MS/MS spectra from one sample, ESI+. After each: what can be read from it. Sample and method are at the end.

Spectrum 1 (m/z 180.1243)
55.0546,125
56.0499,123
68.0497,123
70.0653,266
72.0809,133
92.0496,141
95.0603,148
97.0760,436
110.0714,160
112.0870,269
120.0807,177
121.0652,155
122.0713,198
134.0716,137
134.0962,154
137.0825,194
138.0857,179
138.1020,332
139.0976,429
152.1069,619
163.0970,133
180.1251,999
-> The ion is C8H14N5+. (p = 0.98). It comes off at 270 s.
Chance of each structure for C8H13N5 [M+H]+: Cc1nc(N)nc(NC2(C)CC2)n1: 0.16 | not listed: 0.84
Peaks: 55.0546 C4H7+ loss of C4H7N5 | 56.0499 C3H6N+ loss of C5H8N4 | 68.0497 C4H6N+ loss of C4H8N4 | 70.0653 C4H8N+ loss of C4H6N4 | 72.0809 C4H10N+ loss of C4H4N4 | 92.0496 C6H6N+ loss of C2H8N4 | 95.0603 C5H7N2+ loss of C3H7N3 | 97.0760 C5H9N2+ loss of C3H5N3 | 110.0714 C5H8N3+ loss of C3H6N2 | 112.0870 C5H10N3+ loss of C3H4N2 | 122.0713 C6H8N3+ loss of C2H6N2 | 134.0716 C7H8N3+ loss of CH6N2 | 137.0825 C6H9N4+ loss of C2H5N | 138.1020 C7H12N3+ loss of CH2N2 | 139.0976 C6H11N4+ loss of C2H3N | 163.0970 C8H11N4+ loss of NH3 | 180.1251 C8H14N5+ precursor

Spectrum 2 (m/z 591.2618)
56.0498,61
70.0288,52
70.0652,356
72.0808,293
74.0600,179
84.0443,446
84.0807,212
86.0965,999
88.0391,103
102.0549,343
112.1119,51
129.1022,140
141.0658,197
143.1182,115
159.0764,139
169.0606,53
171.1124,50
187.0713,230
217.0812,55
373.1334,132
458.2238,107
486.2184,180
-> Tentative formulas, best first: C22H43N2O16+ 0.25. Small ions: 171.1124 C8H15N2O2+, 169.0606 C7H9N2O3+, 159.0764 C6H11N2O3+, 143.1182 C7H15N2O+, 141.0658 C6H9N2O2+, 129.1022 C6H13N2O+, 112.1119 C7H14N+, 102.0549 C4H8NO2+, 88.0391 C3H6NO2+, 86.0965 C5H12N+, 84.0807 C5H10N+, 84.0443 C4H6NO+, 74.0600 C3H8NO+, 72.0808 C4H10N+, 70.0652 C4H8N+, 70.0288 C3H4NO+, 56.0498 C3H6N+. Commonly read as 86.0965 (leucine or isoleucine immonium), 84.0807 (lysine or pipecolate immonium), 84.0443 (glutamate or glutamine fragment), though other structures fit. It comes off at 96 s.

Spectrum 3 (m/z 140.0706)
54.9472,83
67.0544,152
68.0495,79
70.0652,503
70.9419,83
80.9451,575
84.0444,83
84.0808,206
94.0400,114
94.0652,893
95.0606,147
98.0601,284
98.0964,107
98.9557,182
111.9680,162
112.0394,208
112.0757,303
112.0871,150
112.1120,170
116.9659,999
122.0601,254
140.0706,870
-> The ion is C7H10NO2+. (p = 0.99). It comes off at 59 s.
Peaks: 67.0544 C5H7+ loss of C2H3NO2 | 68.0495 C4H6N+ loss of C3H4O2 | 70.0652 C4H8N+ loss of C3H2O2 | 84.0444 C4H6NO+ loss of C3H4O | 84.0808 C5H10N+ loss of C2O2 | 94.0652 C6H8N+ loss of CH2O2 | 98.0601 C5H8NO+ loss of C2H2O | 112.0394 C5H6NO2+ loss of C2H4 | 112.0757 C6H10NO+ loss of CO | 122.0601 C7H8NO+ loss of H2O | 140.0706 C7H10NO2+ precursor

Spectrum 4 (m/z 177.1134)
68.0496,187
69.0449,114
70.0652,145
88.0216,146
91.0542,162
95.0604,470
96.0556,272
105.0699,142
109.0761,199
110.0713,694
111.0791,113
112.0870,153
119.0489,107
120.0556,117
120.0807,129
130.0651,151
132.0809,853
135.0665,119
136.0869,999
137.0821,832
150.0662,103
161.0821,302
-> Tentative composition C9H13N4+. (p = 0.69). It comes off at 297 s.
Peaks: 68.0496 C4H6N+ loss of C5H7N3 | 69.0449 C3H5N2+ loss of C6H8N2 | 70.0652 C4H8N+ loss of C5H5N3 | 91.0542 C7H7+ loss of C2H6N4 | 95.0604 C5H7N2+ loss of C4H6N2 | 96.0556 C4H6N3+ loss of C5H7N | 109.0761 C6H9N2+ loss of C3H4N2 | 110.0713 C5H8N3+ loss of C4H5N | 112.0870 C5H10N3+ loss of C4H3N | 120.0556 C6H6N3+ loss of C3H7N | 120.0807 C8H10N+ loss of CH3N3 | 135.0665 C6H7N4+ loss of C3H6 | 136.0869 C7H10N3+ loss of C2H3N | 137.0821 C6H9N4+ loss of C3H4 | 161.0821 C8H9N4+ loss of CH4

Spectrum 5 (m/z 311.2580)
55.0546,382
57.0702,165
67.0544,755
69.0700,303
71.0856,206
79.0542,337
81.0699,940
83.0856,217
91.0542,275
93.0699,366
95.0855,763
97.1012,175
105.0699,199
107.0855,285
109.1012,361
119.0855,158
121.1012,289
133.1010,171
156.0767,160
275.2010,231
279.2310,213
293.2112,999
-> The ion is C19H35O3+. (p = 1.00). It comes off at 178 s.
Peaks: 55.0546 C4H7+ | 57.0702 C4H9+ | 67.0544 C5H7+ | 69.0700 C5H9+ | 71.0856 C5H11+ | 79.0542 C6H7+ | 81.0699 C6H9+ | 83.0856 C6H11+ | 91.0542 C7H7+ | 93.0699 C7H9+ | 95.0855 C7H11+ | 97.1012 C7H13+ | 105.0699 C8H9+ | 107.0855 C8H11+ | 109.1012 C8H13+ | 119.0855 C9H11+ loss of C10H24O3 | 121.1012 C9H13+ loss of C10H22O3 | 133.1010 C10H13+ loss of C9H22O3 | 279.2310 C18H31O2+ loss of CH4O

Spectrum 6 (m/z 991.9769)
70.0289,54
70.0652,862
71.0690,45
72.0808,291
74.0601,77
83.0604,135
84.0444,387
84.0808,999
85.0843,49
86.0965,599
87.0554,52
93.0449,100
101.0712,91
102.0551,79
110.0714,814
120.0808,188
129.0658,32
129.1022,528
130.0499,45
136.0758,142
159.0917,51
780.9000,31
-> Small ions: 159.0917 C10H11N2+, 136.0758 C8H10NO+, 129.1022 C6H13N2O+, 120.0808 C8H10N+, 110.0714 C5H8N3+, 102.0551 C4H8NO2+, 101.0712 C4H9N2O+, 93.0449 C5H5N2+, 87.0554 C3H7N2O+, 86.0965 C5H12N+, 84.0808 C5H10N+, 84.0444 C4H6NO+, 83.0604 C4H7N2+, 74.0601 C3H8NO+, 72.0808 C4H10N+, 70.0652 C4H8N+, 70.0289 C3H4NO+. Commonly read as 120.0808 (phenylalanine immonium), 110.0714 (histidine immonium), 86.0965 (leucine or isoleucine immonium), though other structures fit. It comes off at 370 s.

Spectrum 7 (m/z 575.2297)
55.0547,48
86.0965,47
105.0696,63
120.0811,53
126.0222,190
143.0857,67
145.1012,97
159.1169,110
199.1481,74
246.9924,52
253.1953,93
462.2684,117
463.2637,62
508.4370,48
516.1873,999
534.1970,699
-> Small ions: 159.1169 C12H15+, 145.1012 C11H13+, 143.0857 C11H11+, 120.0811 C8H10N+, 105.0696 C8H9+. It comes off at 362 s.

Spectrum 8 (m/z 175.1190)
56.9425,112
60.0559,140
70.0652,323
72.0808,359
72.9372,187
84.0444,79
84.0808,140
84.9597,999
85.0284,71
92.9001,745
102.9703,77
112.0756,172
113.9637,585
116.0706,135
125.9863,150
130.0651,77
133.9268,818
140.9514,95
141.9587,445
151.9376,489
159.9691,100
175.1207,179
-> Tentative composition C6H15N4O2+. The call may need more than this one scan. Some main peaks are unassigned, so the spectrum may be mixed. It comes off at 371 s.

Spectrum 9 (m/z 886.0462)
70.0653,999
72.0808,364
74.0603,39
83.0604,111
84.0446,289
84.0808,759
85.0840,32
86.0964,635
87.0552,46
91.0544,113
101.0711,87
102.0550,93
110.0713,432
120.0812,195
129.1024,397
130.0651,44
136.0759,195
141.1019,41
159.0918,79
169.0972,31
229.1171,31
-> Small ions: 159.0918 C10H11N2+, 136.0759 C8H10NO+, 129.1024 C6H13N2O+, 120.0812 C8H10N+, 110.0713 C5H8N3+, 102.0550 C4H8NO2+, 101.0711 C4H9N2O+, 91.0544 C7H7+, 86.0964 C5H12N+, 84.0808 C5H10N+, 84.0446 C4H6NO+, 83.0604 C4H7N2+, 72.0808 C4H10N+, 70.0653 C4H8N+. Commonly read as 136.0759 (tyrosine immonium), 120.0812 (phenylalanine immonium), 110.0713 (histidine immonium), though other structures fit. It comes off at 368 s.

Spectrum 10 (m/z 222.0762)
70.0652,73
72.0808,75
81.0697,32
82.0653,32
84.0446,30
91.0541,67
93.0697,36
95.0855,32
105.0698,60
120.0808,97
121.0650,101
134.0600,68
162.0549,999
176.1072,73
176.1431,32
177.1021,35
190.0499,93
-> Ion C11H12NO4+, likely [M+H]+ of C11H11NO4; structure open. (p = 0.78). It comes off at 10 s.
Chance of each structure for C11H11NO4 [M+H]+: Methyl 5-hydroxyoxindole-3-acetate, COC(=O)CC1C(=O)Nc2ccc(O)cc21: 0.27 | 3,5-dihydroxy-3-(2-oxopropyl)-1H-indol-2-one, CC(=O)CC1(O)C(=O)Nc2ccc(O)cc21: 0.07 | not listed: 0.66
Peaks: 70.0652 C4H8N+ loss of C7H4O4 | 91.0541 C7H7+ loss of C4H5NO4 | 105.0698 C8H9+ loss of C3H3NO4 | 120.0808 C8H10N+ loss of C3H2O4 | 121.0650 C8H9O+ loss of C3H3NO3 | 134.0600 C8H8NO+ loss of C3H4O3 | 162.0549 C9H8NO2+ loss of C2H4O2 | 190.0499 C10H8NO3+ loss of CH4O

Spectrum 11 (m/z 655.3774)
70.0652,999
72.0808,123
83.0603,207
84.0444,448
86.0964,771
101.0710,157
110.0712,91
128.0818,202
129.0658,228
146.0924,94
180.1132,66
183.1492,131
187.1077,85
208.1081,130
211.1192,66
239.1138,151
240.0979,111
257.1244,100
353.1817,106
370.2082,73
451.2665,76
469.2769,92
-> Ion C29H51N8O9+, likely [M+H]+ of C29H50N8O9; structure open. This scan alone may not settle the call. (p = 0.87). It comes off at 135 s.
Peaks: 70.0652 C4H8N+ | 72.0808 C4H10N+ | 83.0603 C4H7N2+ | 84.0444 C4H6NO+ | 86.0964 C5H12N+ | 101.0710 C4H9N2O+ | 110.0712 C5H8N3+ | 128.0818 C5H10N3O+ | 129.0658 C5H9N2O2+ | 146.0924 C5H12N3O2+ | 180.1132 C9H14N3O+ | 183.1492 C10H19N2O+ | 187.1077 C8H15N2O3+ | 208.1081 C10H14N3O2+ | 211.1192 C9H15N4O2+ | 239.1138 C10H15N4O3+ | 240.0979 C10H14N3O4+ | 257.1244 C10H17N4O4+ | 469.2769 C21H37N6O6+ loss of C8H14N2O3

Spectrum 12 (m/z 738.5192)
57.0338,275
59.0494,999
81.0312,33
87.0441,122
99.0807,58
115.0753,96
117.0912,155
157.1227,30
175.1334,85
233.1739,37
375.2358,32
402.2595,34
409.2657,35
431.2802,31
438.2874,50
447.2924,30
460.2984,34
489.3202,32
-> Small ions: 117.0912 C6H13O2+, 115.0753 C6H11O2+, 99.0807 C6H11O+, 87.0441 C4H7O2+, 59.0494 C3H7O+, 57.0338 C3H5O+. It comes off at 288 s.

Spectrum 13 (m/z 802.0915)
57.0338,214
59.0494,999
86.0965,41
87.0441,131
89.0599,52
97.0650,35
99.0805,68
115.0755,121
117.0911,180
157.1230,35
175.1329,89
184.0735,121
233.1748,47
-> Small ions: 117.0911 C6H13O2+, 115.0755 C6H11O2+, 99.0805 C6H11O+, 89.0599 C4H9O2+, 87.0441 C4H7O2+, 59.0494 C3H7O+, 57.0338 C3H5O+. It comes off at 233 s.

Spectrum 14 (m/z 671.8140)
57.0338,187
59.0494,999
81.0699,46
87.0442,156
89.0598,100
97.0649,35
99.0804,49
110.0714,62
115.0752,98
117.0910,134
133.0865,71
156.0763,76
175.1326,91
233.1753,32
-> Small ions: 156.0763 C6H10N3O2+, 117.0910 C6H13O2+, 115.0752 C6H11O2+, 110.0714 C5H8N3+, 89.0598 C4H9O2+, 87.0442 C4H7O2+, 59.0494 C3H7O+, 57.0338 C3H5O+. It comes off at 222 s.

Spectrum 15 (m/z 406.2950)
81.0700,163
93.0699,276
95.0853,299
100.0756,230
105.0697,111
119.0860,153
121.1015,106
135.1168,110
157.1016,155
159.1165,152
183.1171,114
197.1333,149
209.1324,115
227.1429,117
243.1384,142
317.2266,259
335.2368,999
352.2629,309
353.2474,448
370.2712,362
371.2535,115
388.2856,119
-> Ion C24H40NO4+, likely [M+H]+ of C24H39NO4; structure open. (p = 0.82). It comes off at 10 s.
Chance of each structure for C24H39NO4 [M+H]+: CC(CCC(N)=O)C1CCC2C3C(=O)CC4CC(O)CCC4(C)C3CC(O)C12C (in silico): 0.15 | not listed: 0.85
Peaks: 81.0700 C6H9+ | 93.0699 C7H9+ | 95.0853 C7H11+ | 100.0756 C5H10NO+ | 105.0697 C8H9+ | 119.0860 C9H11+ | 121.1015 C9H13+ | 135.1168 C10H15+ | 157.1016 C12H13+ | 159.1165 C12H15+ | 183.1171 C14H15+ | 197.1333 C15H17+ | 209.1324 C16H17+ loss of C8H23NO4 | 317.2266 C24H29+ loss of H11NO4 | 335.2368 C24H31O+ loss of H9NO3 | 352.2629 C24H34NO+ loss of 3 H2O | 353.2474 C24H33O2+ loss of 2 H2O + NH3 | 388.2856 C24H38NO3+ loss of H2O

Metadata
Species: Mus musculus
MS platform: Q Exactive
Method: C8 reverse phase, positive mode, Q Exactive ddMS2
Time: 12 days post infection
Material: small intestine contents
Treatment: uninfected control
Study: Mice GIMap Small-Intestine Positive
Repository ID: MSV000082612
